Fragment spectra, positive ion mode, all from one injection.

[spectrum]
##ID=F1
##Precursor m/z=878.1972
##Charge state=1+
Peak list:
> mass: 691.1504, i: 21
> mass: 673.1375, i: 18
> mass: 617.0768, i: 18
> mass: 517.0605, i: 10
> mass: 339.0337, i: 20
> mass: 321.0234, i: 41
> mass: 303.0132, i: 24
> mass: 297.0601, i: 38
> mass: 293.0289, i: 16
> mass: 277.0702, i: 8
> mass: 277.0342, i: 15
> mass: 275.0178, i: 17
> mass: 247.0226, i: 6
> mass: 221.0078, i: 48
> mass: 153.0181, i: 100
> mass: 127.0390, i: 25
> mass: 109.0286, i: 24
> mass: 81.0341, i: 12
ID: Peaks explained: 321.0234 C14H9O9+, 297.0601 C13H13O8+, 153.0181 C7H5O4+, 109.0286 C6H5O2+. Ion formula probably C38H40NO23+. Estimated probability 0.51. RT = 5.2 min

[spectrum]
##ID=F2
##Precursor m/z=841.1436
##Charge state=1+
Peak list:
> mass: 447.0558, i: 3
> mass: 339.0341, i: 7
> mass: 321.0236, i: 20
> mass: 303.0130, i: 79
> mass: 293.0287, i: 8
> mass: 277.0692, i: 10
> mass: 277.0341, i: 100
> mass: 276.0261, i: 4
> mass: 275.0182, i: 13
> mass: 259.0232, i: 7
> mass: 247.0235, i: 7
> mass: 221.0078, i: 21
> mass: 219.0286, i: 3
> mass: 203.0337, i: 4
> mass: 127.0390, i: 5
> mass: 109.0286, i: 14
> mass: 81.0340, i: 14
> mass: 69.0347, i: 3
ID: Peaks explained: 321.0236 C14H9O9+, 277.0341 C13H9O7+, 109.0286 C6H5O2+, 81.0340 C5H5O+. Ion formula probably C38H33O22+. Estimated probability 0.64. RT = 5.2 min

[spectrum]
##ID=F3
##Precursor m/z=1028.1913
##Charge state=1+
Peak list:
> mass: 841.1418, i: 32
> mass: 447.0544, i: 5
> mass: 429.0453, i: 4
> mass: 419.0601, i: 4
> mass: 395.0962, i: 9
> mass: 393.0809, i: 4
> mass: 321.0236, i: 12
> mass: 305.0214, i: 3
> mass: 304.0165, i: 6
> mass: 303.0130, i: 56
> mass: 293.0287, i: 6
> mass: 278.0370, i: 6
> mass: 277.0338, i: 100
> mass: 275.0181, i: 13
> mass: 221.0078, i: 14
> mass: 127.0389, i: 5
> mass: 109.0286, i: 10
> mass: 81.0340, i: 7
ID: Main product ions: 321.0236 C14H9O9+, 277.0338 C13H9O7+, 275.0181 C13H7O7+, 109.0286 C6H5O2+. C45H42NO27+; most likely C45H38O27 as [M+NH4]+. No structure assigned. Likely class: Tannins. Estimated probability 0.85. RT = 5.1 min.
Structure candidates for C45H38O27 [M+NH4]+, most likely first: CCCCOC(=O)CC1C(=O)OC2C3COC(=O)c4cc(O)c(O)c(O)c4-c4c(cc(O)c(O)c4O)C(=O)OC2C(OC(=O)c2cc(O)c(O)c4c2C1C(O)C(=O)O4)C(OC(=O)c1cc(O)c(O)c(O)c1)O3 (in silico) (0.15); something else (0.85)

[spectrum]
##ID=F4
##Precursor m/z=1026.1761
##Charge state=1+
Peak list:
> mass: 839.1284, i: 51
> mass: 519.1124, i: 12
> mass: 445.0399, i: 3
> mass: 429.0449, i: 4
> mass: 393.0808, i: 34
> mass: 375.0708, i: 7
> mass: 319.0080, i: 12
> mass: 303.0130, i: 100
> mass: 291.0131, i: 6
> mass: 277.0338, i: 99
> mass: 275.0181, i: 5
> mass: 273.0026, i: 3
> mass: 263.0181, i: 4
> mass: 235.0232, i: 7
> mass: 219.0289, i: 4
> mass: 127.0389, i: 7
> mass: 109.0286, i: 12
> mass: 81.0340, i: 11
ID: Fragments: 839.1284 C38H31O22+, 393.0808 C18H17O10+, 277.0338 C13H9O7+, 109.0286 C6H5O2+. Ion formula probably C45H40NO27+. Likely class: Tannins. Estimated probability 0.81. RT = 5.2 min

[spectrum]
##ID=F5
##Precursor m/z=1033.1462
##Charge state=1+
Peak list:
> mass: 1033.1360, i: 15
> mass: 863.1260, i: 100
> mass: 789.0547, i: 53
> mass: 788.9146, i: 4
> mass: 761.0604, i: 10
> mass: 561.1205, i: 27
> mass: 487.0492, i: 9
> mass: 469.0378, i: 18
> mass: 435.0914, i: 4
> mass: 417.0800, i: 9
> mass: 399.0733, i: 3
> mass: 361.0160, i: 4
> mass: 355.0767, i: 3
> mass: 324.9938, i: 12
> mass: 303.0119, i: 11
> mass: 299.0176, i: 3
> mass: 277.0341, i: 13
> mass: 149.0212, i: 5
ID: C45H38NaO27+; most likely C45H38O27 as [M+Na]+. No structure assigned. Likely class: Tannins. Another ion of the same compound would help confirm this. Estimated probability 0.79. RT = 5.2 min

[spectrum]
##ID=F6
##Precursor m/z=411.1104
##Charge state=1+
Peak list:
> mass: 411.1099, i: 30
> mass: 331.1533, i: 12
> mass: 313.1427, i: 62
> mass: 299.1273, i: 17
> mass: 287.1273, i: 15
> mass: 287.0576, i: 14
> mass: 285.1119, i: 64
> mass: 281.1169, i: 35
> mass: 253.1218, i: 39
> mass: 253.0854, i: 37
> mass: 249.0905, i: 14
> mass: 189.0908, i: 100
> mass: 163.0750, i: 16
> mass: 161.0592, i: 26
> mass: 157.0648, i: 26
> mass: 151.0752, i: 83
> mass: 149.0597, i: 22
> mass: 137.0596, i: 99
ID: Neutral losses: SO3 to 331.1533. Fragment formulas: 285.1119 C17H17O4+, 189.0908 C12H13O2+, 151.0752 C9H11O2+, 137.0596 C8H9O2+. C19H23O8S+; most likely C19H22O8S as [M+H]+. No structure assigned. Estimated probability 0.81. RT = 5.1 min

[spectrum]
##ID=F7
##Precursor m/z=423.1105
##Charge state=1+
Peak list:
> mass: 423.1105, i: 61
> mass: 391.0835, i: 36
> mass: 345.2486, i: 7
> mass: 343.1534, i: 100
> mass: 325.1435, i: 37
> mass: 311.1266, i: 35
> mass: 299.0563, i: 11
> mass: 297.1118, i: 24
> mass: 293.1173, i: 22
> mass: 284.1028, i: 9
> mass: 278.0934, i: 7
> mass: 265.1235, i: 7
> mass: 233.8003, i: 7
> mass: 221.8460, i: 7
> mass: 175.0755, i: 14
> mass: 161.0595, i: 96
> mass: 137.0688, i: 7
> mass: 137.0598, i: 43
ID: Neutral losses: CH4O to 391.0835, SO3 to 343.1534. Peaks explained: 391.0835 C19H19O7S+, 343.1534 C20H23O5+, 325.1435 C20H21O4+, 311.1266 C19H19O4+, 161.0595 C10H9O2+, 137.0598 C8H9O2+. C20H23O8S+; most likely C20H22O8S as [M+H]+. No structure assigned. Likely class: 2-arylbenzofuran flavonoids. Estimated probability 0.86. RT = 5.1 min

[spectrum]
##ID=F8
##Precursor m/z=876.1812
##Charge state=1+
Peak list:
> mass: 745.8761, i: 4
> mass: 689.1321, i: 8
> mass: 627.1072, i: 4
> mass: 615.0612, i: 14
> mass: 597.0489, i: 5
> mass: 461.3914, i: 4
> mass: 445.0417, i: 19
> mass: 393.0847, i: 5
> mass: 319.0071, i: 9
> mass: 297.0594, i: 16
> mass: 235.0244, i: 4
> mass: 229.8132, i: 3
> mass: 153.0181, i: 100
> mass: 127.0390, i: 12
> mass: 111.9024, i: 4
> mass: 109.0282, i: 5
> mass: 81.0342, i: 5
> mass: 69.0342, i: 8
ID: By mass alone: 109.0282 C6H5O2+. RT = 5.2 min

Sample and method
Species: Boswellia sacra
Mass spectrometer: Orbitrap Fusion
Sample: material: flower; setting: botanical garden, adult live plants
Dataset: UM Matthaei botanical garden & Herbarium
